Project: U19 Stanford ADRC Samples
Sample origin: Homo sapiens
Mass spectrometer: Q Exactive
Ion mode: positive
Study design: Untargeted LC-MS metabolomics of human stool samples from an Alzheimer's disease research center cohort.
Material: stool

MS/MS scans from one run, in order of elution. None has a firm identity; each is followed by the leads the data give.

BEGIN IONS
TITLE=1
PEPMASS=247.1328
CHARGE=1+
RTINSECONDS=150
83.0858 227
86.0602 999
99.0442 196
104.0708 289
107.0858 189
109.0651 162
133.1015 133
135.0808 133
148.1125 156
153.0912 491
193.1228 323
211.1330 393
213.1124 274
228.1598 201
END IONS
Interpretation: Ion formula C15H19O3+; adduct and structure open. This scan alone may not settle the call.

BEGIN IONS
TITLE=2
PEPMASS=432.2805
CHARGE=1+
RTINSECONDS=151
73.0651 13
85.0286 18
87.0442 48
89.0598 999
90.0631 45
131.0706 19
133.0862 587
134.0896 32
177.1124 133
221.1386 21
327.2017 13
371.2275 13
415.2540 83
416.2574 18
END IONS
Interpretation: [M+NH4]+ of C18H38O10, probably Nonaethylene glycol, OCCOCCOCCOCCOCCOCCOCCOCCOCCO. Likely class: Organooxygen compounds. Confidence 0.88.
Annotated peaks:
  87.0442 C4H7O2+
  89.0598 C4H9O2+
  133.0862 C6H13O3+
  177.1124 C8H17O4+
  415.2540 C18H39O10+ (loss of NH3)
Ranked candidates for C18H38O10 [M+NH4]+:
  Nonaethylene glycol, OCCOCCOCCOCCOCCOCCOCCOCCOCCO, p=0.88
  none of these, p=0.12

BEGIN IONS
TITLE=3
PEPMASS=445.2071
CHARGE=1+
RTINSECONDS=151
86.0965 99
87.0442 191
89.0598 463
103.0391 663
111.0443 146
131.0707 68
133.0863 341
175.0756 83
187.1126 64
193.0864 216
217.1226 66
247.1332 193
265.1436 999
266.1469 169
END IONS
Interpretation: [M+H]+ of C21H32O10; a weak lead is dihydrophaseic acid 4-O-glucoside, CC(C=CC1(O)C2(C)COC1(C)CC(OC1OC(CO)C(O)C(O)C1O)C2)=CC(=O)O or something close to it. Confidence 0.57.
Annotated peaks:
  87.0442 C4H7O2+
  89.0598 C4H9O2+
  103.0391 C4H7O3+
  111.0443 C6H7O2+
  131.0707 C6H11O3+
  133.0863 C6H13O3+
  175.0756 C11H11O2+
  187.1126 C13H15O+
  193.0864 C11H13O3+
  217.1226 C14H17O2+
  247.1332 C15H19O3+
  265.1436 C15H21O4+
Ranked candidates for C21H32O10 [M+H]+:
  dihydrophaseic acid 4-O-glucoside, CC(C=CC1(O)C2(C)COC1(C)CC(OC1OC(CO)C(O)C(O)C1O)C2)=CC(=O)O, p=0.27
  none of these, p=0.73

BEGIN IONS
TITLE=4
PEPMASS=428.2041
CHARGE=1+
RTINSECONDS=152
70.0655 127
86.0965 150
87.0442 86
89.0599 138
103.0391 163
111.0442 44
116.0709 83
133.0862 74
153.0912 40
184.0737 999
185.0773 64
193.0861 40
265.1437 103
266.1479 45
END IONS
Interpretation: A weak lead: LPC 9:1;O2, C17H34NO9P, [M+H]+. Confidence 0.58.
Annotated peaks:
  70.0655 C4H8N+
  86.0965 C5H12N+
  87.0442 C4H7O2+
  89.0599 C4H9O2+
  103.0391 C4H7O3+
  111.0442 C6H7O2+
  116.0709 C5H10NO2+
  133.0862 C6H13O3+
  153.0912 C9H13O2+
  184.0737 C5H15NO4P+
  193.0861 C11H13O3+
  265.1437 C15H21O4+

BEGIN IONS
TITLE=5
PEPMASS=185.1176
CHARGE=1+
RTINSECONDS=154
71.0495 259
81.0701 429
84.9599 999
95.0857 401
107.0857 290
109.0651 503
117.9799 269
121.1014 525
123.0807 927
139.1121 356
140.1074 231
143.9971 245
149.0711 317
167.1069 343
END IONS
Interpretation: Ion C10H17O3+, likely [M+H]+ of C10H16O3; structure open. Confidence 0.78.
Annotated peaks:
  71.0495 C4H7O+
  81.0701 C6H9+
  95.0857 C7H11+ (loss of C3H6O3)
  107.0857 C8H11+ (loss of C2H6O3)
  109.0651 C7H9O+ (loss of C3H8O2)
  121.1014 C9H13+ (loss of CH2O2 + H2O)
  123.0807 C8H11O+ (loss of C2H6O2)
  139.1121 C9H15O+ (loss of CH2O2)
  167.1069 C10H15O2+ (loss of H2O)

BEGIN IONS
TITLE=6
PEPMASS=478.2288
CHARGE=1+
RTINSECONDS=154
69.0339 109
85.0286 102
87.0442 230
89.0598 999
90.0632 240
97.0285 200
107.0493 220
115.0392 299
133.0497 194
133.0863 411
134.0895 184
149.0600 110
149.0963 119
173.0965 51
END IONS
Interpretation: Likely CC(CCc1ccc(O)cc1)OC1OC(COC2OCC(O)(CO)C2O)C(O)C(O)C1O or a close isomer (C21H32O11, [M+NH4]+). Confidence 0.85.
Annotated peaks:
  69.0339 C4H5O+
  85.0286 C4H5O2+
  87.0442 C4H7O2+
  89.0598 C4H9O2+
  97.0285 C5H5O2+
  107.0493 C7H7O+
  115.0392 C5H7O3+
  133.0497 C5H9O4+
  133.0863 C6H13O3+
  149.0600 C9H9O2+
  149.0963 C10H13O+
  173.0965 C12H13O+
Ranked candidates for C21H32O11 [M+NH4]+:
  CC(CCc1ccc(O)cc1)OC1OC(COC2OCC(O)(CO)C2O)C(O)C(O)C1O, p=0.22
  none of these, p=0.78

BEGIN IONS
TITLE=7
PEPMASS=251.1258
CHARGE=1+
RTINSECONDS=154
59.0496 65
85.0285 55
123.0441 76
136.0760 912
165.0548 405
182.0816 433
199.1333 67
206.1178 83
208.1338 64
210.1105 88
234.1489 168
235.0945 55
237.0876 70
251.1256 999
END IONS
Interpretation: Tentative composition C12H20NaO4+. This scan alone may not settle the call.

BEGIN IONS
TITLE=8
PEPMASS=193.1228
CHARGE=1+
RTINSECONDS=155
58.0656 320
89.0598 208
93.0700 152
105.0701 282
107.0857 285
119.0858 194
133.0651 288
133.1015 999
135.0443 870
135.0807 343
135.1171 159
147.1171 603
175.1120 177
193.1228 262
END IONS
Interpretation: Ion C12H17O2+, likely [M+H]+ of C12H16O2; structure open. Confidence 0.79.
Annotated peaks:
  93.0700 C7H9+
  105.0701 C8H9+ (loss of C4H8O2)
  107.0857 C8H11+ (loss of C4H6O2)
  119.0858 C9H11+ (loss of C3H6O2)
  133.0651 C9H9O+ (loss of C3H8O)
  133.1015 C10H13+ (loss of C2H4O2)
  135.0443 C8H7O2+ (loss of C4H10)
  135.0807 C9H11O+ (loss of C3H6O)
  135.1171 C10H15+ (loss of C2H2O2)
  147.1171 C11H15+ (loss of CH2O2)
  175.1120 C12H15O+ (loss of H2O)
  193.1228 precursor
